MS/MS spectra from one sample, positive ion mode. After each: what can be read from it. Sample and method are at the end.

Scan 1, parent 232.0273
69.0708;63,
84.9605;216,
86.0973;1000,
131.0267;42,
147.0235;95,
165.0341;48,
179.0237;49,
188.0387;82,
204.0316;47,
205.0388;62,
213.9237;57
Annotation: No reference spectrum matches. Formula: undetermined. Small ions: 69.0708 C5H9+. Retention time: 133 s.

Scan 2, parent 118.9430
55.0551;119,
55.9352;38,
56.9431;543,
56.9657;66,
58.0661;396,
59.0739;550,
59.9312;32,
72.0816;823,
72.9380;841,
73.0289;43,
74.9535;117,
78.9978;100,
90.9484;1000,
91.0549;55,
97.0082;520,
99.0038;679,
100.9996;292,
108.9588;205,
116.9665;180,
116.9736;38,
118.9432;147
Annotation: Likely iron adduct ion: FeCH3O3+. Confidence 0.97. Retention time: 144 s.

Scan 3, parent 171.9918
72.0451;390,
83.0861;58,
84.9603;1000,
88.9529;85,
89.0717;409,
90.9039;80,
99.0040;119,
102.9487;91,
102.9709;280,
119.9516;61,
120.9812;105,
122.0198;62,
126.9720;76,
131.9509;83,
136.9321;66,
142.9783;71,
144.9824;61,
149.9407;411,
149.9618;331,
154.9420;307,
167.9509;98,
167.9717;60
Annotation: Reads as inorganic or metal-containing ion. Confidence 0.80. Retention time: 143 s.

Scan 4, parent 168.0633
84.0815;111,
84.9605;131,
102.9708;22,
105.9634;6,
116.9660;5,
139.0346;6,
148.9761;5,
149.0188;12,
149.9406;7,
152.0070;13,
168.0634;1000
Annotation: Reads as inorganic or metal-containing ion. A better scan would help confirm this. Confidence 0.78. Retention time: 134 s.

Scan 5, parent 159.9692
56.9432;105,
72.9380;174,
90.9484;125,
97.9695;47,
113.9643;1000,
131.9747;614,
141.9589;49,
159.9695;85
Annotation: Reads as inorganic or metal-containing ion. Confidence 0.80. Retention time: 137 s.

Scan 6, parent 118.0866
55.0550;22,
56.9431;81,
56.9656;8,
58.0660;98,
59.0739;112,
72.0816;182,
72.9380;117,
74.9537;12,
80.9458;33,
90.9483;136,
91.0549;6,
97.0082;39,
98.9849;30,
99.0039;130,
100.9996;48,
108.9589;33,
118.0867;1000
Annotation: The ion is C5H12NO2+. Retention time: 143 s.

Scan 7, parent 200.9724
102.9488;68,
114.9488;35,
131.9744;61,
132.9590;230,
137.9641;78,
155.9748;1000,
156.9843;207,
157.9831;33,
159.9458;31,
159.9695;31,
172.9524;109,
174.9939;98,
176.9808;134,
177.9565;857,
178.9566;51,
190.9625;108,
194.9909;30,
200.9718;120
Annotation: Reads as inorganic or metal-containing ion. Confidence 0.80. Retention time: 143 s.

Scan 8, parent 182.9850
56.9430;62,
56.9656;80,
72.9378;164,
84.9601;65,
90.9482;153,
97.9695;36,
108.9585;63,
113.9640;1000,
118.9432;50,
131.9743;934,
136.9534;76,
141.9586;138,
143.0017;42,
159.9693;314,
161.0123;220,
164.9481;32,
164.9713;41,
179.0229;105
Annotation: Reads as inorganic or metal-containing ion. Confidence 0.80. Retention time: 132 s.

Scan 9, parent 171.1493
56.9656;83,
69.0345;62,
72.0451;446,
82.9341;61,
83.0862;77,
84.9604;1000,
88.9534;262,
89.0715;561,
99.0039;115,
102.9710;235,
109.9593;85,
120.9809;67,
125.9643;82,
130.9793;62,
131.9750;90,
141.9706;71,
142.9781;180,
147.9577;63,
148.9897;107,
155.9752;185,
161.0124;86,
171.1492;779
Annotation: Ion formula probably C9H19N2O+. Much of the strong signal is not assigned to this ion. Retention time: 134 s.

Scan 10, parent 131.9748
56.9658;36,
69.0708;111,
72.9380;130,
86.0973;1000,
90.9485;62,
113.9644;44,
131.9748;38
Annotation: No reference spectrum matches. Formula: undetermined. Retention time: 137 s.

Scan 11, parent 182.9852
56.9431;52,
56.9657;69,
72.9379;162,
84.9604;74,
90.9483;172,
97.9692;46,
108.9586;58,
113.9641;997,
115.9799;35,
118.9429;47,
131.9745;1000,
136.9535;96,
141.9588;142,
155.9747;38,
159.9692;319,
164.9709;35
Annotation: Reads as inorganic or metal-containing ion. Confidence 0.80. Retention time: 143 s.

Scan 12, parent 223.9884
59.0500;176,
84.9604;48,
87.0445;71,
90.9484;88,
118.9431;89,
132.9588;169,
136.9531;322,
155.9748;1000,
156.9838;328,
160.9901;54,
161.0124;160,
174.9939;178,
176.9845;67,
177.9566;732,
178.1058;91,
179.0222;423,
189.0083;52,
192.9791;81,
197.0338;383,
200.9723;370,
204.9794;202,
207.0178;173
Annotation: Likely iron adduct ion: FeC4H11N3O2Cl+. Confidence 0.90. Retention time: 141 s.

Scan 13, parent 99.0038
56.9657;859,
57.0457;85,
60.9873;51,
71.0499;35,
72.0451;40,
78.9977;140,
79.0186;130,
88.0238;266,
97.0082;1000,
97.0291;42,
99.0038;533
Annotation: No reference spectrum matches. Formula: undetermined. Precursor loses HF to 78.9977. Retention time: 144 s.

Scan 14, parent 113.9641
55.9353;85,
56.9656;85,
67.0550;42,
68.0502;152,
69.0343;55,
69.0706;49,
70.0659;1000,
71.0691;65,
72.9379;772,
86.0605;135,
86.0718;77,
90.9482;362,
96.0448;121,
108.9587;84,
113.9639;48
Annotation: Likely iron adduct ion: FeC2H4NO+. Confidence 0.97. Retention time: 143 s.

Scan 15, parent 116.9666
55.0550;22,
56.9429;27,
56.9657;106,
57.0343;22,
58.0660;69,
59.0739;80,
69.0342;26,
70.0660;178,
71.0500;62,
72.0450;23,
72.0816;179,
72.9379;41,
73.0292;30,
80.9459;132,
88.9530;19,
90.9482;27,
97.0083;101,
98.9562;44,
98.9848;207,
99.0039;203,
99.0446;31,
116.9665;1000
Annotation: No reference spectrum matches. Formula: undetermined. Precursor loses H2O to 98.9562, 2 H2O to 80.9459. Retention time: 144 s.

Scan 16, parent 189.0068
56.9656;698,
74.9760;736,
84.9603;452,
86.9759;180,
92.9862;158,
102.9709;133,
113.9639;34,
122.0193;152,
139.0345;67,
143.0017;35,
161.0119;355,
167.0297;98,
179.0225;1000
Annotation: Reads as inorganic or metal-containing ion. Confidence 0.80. Retention time: 139 s.

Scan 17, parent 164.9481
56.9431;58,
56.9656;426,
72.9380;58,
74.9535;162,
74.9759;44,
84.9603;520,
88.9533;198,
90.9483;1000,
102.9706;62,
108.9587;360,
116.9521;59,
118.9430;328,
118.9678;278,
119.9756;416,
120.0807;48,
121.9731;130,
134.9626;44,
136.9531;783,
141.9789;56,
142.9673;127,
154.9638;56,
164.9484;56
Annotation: Reads as inorganic or metal-containing ion. Confidence 0.80. Retention time: 142 s.

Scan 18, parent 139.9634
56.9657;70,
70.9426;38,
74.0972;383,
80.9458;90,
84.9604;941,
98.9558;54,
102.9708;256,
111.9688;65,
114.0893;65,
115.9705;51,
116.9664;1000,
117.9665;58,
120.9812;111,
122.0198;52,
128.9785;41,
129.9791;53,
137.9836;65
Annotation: Reads as inorganic or metal-containing ion. Confidence 0.80. Retention time: 145 s.

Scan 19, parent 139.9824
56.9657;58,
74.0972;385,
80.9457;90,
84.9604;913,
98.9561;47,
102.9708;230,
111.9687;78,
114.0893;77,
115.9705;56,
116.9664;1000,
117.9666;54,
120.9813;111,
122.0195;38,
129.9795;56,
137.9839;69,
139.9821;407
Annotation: Reads as inorganic or metal-containing ion. Confidence 0.80. Retention time: 144 s.

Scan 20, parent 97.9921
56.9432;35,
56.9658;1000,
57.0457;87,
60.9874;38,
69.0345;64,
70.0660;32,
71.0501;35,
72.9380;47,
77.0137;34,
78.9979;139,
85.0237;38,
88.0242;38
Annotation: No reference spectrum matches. Formula: undetermined. Retention time: 139 s.

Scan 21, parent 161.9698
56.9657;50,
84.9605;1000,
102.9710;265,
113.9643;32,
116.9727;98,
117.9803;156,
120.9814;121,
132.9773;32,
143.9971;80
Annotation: Reads as inorganic or metal-containing ion. Confidence 0.80. Retention time: 137 s.

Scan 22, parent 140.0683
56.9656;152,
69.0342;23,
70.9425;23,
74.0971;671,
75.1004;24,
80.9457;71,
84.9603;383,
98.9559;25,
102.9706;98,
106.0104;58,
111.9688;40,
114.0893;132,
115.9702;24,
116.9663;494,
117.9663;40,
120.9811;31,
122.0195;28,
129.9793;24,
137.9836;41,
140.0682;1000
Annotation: Ion formula probably C5H11NNaO2+. Another ion of the same compound would help confirm this. Much of the strong signal is not assigned to this ion. Retention time: 136 s.

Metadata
Source: Equus caballus
This injection: method: dd-MS2 acquisition; health: equine metabolic syndrome (EMS treated group); material: blood plasma
Study: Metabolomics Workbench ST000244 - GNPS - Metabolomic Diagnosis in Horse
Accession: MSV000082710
